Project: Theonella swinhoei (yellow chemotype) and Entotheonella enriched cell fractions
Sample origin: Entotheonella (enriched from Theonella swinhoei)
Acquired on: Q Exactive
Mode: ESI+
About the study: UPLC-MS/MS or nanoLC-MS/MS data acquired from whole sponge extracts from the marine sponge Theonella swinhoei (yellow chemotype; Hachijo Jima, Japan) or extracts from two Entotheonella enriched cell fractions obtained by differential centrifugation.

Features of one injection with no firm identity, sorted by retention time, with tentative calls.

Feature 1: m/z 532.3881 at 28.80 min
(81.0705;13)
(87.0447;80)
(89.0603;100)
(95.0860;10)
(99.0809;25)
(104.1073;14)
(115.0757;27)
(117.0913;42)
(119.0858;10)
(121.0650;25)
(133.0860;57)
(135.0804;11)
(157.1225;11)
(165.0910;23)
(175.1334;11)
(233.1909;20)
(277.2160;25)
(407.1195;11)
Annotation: Fragments with one fitting formula: 121.0650 C8H9O+, 119.0858 C9H11+, 117.0913 C6H13O2+, 115.0757 C6H11O2+, 104.1073 C5H14NO+, 99.0809 C6H11O+, 95.0860 C7H11+, 89.0603 C4H9O2+, 87.0447 C4H7O2+, 81.0705 C6H9+. Formula: undetermined. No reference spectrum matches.

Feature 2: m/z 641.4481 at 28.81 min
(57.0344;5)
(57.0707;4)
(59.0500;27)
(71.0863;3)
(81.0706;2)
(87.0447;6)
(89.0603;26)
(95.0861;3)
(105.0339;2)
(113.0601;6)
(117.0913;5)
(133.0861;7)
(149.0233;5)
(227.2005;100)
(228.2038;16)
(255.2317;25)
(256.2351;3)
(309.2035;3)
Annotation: Fragments with one fitting formula: 117.0913 C6H13O2+, 113.0601 C6H9O2+, 89.0603 C4H9O2+, 87.0447 C4H7O2+, 59.0500 C3H7O+. Formula: undetermined. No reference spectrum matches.

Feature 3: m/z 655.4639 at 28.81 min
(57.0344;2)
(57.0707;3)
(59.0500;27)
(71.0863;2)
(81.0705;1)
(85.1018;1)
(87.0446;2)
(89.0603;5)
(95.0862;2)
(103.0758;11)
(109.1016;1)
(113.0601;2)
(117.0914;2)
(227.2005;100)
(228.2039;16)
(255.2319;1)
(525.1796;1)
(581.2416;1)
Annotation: Fragments with one fitting formula: 103.0758 C5H11O2+, 59.0500 C3H7O+. Formula: undetermined. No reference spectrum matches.

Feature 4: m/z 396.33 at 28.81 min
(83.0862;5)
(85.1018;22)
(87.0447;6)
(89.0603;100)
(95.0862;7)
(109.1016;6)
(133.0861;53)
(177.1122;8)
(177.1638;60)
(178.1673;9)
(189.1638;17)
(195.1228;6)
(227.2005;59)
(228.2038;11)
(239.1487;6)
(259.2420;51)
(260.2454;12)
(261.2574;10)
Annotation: Fragments with one fitting formula: 109.1016 C8H13+, 95.0862 C7H11+, 89.0603 C4H9O2+, 87.0447 C4H7O2+, 85.1018 C6H13+. Formula: undetermined. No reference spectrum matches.

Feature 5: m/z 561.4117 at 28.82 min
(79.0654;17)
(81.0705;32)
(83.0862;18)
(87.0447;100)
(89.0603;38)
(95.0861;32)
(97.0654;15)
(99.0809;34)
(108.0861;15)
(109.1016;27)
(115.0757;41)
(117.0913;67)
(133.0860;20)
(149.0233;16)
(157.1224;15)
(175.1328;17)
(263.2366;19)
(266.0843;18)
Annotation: Fragments with one fitting formula: 117.0913 C6H13O2+, 115.0757 C6H11O2+, 109.1016 C8H13+, 99.0809 C6H11O+, 97.0654 C6H9O+, 95.0861 C7H11+, 89.0603 C4H9O2+, 87.0447 C4H7O2+, 83.0862 C6H11+, 81.0705 C6H9+. Formula: undetermined. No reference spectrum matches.

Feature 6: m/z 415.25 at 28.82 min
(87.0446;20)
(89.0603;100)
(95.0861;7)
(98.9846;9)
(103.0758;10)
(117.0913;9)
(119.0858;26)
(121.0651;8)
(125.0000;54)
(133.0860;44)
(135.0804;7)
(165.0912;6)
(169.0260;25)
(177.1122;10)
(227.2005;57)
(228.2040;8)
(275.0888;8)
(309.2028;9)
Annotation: Fragments with one fitting formula: 121.0651 C8H9O+, 119.0858 C9H11+, 117.0913 C6H13O2+, 103.0758 C5H11O2+, 95.0861 C7H11+, 89.0603 C4H9O2+, 87.0446 C4H7O2+. Formula: undetermined. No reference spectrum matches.

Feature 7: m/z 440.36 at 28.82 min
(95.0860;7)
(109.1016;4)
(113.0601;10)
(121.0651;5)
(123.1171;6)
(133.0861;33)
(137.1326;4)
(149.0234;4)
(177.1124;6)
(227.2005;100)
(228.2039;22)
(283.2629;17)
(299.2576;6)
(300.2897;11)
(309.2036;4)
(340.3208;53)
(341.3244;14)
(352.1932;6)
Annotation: Fragments with one fitting formula: 123.1171 C9H15+, 121.0651 C8H9O+, 113.0601 C6H9O2+, 95.0860 C7H11+. Formula: undetermined. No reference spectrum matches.

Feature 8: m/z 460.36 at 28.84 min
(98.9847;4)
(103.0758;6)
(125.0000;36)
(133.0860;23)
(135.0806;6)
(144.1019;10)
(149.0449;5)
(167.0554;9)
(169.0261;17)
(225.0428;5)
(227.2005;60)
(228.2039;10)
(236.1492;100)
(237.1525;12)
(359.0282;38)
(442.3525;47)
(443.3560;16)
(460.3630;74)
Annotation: Fragments with one fitting formula: 135.0806 C9H11O+, 103.0758 C5H11O2+. Formula: undetermined. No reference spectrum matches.

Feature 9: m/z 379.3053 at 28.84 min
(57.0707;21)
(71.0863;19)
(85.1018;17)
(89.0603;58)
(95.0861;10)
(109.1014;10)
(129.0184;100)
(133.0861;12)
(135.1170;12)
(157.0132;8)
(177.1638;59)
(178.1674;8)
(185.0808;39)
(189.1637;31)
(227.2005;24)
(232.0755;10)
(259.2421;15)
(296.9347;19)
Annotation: Fragments with one fitting formula: 135.1170 C10H15+, 109.1014 C8H13+, 95.0861 C7H11+, 89.0603 C4H9O2+, 85.1018 C6H13+, 71.0863 C5H11+, 57.0707 C4H9+. Formula: undetermined. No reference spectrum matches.

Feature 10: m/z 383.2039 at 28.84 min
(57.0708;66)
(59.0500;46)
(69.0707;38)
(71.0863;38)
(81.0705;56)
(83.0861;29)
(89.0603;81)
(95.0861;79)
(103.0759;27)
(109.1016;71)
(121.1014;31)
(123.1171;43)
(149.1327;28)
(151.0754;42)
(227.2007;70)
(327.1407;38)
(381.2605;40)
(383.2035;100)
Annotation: Fragments with one fitting formula: 149.1327 C11H17+, 123.1171 C9H15+, 121.1014 C9H13+, 109.1016 C8H13+, 103.0759 C5H11O2+, 95.0861 C7H11+, 89.0603 C4H9O2+, 83.0861 C6H11+, 81.0705 C6H9+, 71.0863 C5H11+, 69.0707 C5H9+, 59.0500 C3H7O+. Formula: undetermined. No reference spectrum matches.

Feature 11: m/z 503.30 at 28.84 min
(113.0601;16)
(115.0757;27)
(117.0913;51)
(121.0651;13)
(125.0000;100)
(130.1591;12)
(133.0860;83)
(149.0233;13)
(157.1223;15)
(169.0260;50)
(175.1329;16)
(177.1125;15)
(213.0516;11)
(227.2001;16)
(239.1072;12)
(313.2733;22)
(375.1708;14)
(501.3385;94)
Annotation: Fragments with one fitting formula: 130.1591 C8H20N+, 121.0651 C8H9O+, 117.0913 C6H13O2+, 115.0757 C6H11O2+, 113.0601 C6H9O2+. Formula: undetermined. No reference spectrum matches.

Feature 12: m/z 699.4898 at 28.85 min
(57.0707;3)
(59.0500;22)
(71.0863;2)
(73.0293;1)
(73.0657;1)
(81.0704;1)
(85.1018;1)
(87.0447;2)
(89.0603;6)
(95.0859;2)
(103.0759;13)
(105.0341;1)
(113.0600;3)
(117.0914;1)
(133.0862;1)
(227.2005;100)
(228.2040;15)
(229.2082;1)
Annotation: Fragments with one fitting formula: 103.0759 C5H11O2+, 89.0603 C4H9O2+, 59.0500 C3H7O+. Formula: undetermined. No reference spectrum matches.

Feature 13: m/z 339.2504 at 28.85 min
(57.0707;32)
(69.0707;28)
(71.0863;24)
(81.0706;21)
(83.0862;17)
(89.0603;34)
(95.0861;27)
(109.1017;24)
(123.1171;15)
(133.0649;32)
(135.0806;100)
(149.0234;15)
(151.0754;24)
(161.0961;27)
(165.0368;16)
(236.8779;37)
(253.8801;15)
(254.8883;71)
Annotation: Fragments with one fitting formula: 123.1171 C9H15+, 109.1017 C8H13+, 95.0861 C7H11+, 89.0603 C4H9O2+, 83.0862 C6H11+, 81.0706 C6H9+, 71.0863 C5H11+, 69.0707 C5H9+. Formula: undetermined. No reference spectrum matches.

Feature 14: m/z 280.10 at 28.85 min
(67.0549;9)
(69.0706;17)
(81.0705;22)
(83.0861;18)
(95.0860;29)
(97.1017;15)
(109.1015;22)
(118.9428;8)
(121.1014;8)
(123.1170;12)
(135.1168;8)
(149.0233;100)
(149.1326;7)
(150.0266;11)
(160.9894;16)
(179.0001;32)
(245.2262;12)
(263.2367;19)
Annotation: Fragments with one fitting formula: 149.1326 C11H17+, 135.1168 C10H15+, 123.1170 C9H15+, 121.1014 C9H13+, 109.1015 C8H13+, 97.1017 C7H13+, 95.0860 C7H11+, 83.0861 C6H11+, 81.0705 C6H9+, 69.0706 C5H9+, 67.0549 C5H7+. Formula: undetermined. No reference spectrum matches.

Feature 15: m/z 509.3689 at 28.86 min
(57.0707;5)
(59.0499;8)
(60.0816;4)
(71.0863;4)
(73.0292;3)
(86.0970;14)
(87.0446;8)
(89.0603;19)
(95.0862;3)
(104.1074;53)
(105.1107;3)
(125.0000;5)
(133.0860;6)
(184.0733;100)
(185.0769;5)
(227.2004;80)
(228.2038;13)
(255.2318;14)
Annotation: Fragments with one fitting formula: 104.1074 C5H14NO+, 89.0603 C4H9O2+, 87.0446 C4H7O2+, 86.0970 C5H12N+, 59.0499 C3H7O+. Formula: undetermined. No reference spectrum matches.

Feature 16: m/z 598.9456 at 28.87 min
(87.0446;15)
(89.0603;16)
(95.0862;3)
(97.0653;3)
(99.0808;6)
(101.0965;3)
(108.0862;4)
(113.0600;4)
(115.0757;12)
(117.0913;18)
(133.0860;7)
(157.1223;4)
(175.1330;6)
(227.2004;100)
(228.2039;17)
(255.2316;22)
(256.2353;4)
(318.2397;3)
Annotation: Fragments with one fitting formula: 117.0913 C6H13O2+, 115.0757 C6H11O2+, 99.0808 C6H11O+, 89.0603 C4H9O2+, 87.0446 C4H7O2+. Formula: undetermined. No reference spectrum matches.

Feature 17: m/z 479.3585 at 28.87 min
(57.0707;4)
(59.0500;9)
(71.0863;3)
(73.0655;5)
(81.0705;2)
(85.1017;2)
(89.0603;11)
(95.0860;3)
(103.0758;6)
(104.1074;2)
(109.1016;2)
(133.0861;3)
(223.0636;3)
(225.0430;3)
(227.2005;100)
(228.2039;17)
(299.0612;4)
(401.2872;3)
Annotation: Fragments with one fitting formula: 103.0758 C5H11O2+, 89.0603 C4H9O2+, 73.0655 C4H9O+, 59.0500 C3H7O+. Formula: undetermined. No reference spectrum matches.

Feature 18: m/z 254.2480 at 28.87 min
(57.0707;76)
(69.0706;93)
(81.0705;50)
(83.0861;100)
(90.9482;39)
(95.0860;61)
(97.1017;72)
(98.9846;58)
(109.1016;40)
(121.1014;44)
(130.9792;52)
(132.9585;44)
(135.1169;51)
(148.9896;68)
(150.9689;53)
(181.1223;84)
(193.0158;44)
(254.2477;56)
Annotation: Fragments with one fitting formula: 109.1016 C8H13+, 97.1017 C7H13+, 95.0860 C7H11+, 83.0861 C6H11+, 81.0705 C6H9+, 69.0706 C5H9+. Formula: undetermined. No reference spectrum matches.

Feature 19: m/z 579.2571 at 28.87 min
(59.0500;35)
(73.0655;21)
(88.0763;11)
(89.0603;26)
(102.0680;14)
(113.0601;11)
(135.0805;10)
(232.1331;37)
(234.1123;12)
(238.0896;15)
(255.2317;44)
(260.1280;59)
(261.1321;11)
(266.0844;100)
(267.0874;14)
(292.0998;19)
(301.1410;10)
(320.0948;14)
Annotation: Fragments with one fitting formula: 113.0601 C6H9O2+, 89.0603 C4H9O2+, 88.0763 C4H10NO+, 73.0655 C4H9O+, 59.0500 C3H7O+. Formula: undetermined. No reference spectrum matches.

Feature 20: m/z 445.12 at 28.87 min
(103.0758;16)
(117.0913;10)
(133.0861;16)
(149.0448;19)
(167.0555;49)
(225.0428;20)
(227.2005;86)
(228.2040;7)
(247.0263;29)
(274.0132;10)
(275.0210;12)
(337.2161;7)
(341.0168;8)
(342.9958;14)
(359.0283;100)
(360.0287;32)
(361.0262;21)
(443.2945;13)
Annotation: Fragments with one fitting formula: 117.0913 C6H13O2+, 103.0758 C5H11O2+. Formula: undetermined. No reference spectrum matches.

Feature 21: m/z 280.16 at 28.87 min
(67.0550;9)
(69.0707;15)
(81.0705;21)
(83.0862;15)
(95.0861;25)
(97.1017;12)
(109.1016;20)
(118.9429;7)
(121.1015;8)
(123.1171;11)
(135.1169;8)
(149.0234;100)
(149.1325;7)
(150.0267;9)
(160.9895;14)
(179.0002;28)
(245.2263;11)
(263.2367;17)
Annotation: Fragments with one fitting formula: 97.1017 C7H13+, 95.0861 C7H11+, 83.0862 C6H11+, 81.0705 C6H9+, 69.0707 C5H9+, 67.0550 C5H7+. Formula: undetermined. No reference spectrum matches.

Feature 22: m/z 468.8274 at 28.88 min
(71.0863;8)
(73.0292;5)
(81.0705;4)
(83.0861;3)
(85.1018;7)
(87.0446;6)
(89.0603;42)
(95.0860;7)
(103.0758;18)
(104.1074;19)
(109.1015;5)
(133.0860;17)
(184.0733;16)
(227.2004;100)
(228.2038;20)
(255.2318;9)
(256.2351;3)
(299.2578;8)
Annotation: Fragments with one fitting formula: 104.1074 C5H14NO+, 103.0758 C5H11O2+, 95.0860 C7H11+, 89.0603 C4H9O2+, 87.0446 C4H7O2+, 85.1018 C6H13+, 71.0863 C5H11+. Formula: undetermined. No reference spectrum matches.

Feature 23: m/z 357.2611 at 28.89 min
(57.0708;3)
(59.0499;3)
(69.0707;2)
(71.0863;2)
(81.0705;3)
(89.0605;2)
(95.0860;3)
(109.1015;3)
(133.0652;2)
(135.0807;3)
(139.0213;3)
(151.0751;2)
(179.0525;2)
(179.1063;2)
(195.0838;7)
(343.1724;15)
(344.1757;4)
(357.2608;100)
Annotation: Fragments with one fitting formula: 135.0807 C9H11O+, 109.1015 C8H13+, 95.0860 C7H11+, 89.0605 C4H9O2+, 81.0705 C6H9+, 71.0863 C5H11+, 69.0707 C5H9+, 59.0499 C3H7O+. Formula: undetermined. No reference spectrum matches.

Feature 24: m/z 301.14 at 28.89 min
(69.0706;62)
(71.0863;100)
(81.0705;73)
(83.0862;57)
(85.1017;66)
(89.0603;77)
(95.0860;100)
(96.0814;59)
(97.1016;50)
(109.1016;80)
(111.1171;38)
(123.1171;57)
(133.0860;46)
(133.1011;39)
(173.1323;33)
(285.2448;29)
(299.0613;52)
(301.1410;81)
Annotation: Fragments with one fitting formula: 123.1171 C9H15+, 111.1171 C8H15+, 109.1016 C8H13+, 97.1016 C7H13+, 96.0814 C6H10N+, 95.0860 C7H11+, 89.0603 C4H9O2+, 85.1017 C6H13+, 83.0862 C6H11+, 81.0705 C6H9+, 71.0863 C5H11+, 69.0706 C5H9+. Formula: undetermined. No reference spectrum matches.

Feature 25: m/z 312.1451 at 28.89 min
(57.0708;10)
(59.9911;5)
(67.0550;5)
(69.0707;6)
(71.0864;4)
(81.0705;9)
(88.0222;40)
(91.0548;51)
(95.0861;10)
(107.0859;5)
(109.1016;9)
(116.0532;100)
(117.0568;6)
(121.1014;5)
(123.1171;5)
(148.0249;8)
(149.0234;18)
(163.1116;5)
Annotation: Fragments with one fitting formula: 123.1171 C9H15+, 109.1016 C8H13+, 95.0861 C7H11+, 91.0548 C7H7+, 81.0705 C6H9+, 69.0707 C5H9+, 67.0550 C5H7+. Formula: undetermined. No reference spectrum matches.
